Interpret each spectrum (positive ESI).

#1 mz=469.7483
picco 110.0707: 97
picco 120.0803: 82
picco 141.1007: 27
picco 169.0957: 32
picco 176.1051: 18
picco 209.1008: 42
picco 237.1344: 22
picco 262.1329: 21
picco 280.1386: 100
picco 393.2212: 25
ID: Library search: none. Formula: undetermined. Retention time: 236 s.

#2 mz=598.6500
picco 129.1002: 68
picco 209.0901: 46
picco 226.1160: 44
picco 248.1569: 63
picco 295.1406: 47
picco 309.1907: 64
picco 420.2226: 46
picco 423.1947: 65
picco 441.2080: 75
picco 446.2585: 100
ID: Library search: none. Formula: undetermined. Retention time: 236 s.

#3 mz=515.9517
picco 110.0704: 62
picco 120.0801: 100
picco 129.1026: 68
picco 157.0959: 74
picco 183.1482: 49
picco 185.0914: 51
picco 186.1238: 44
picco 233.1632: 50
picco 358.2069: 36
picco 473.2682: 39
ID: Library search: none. Formula: undetermined. Retention time: 236 s.

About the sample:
Source: Homo sapiens
MS platform: maXis
Method: aqueous extract, maXis
Material: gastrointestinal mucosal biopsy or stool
Study: Human dataset
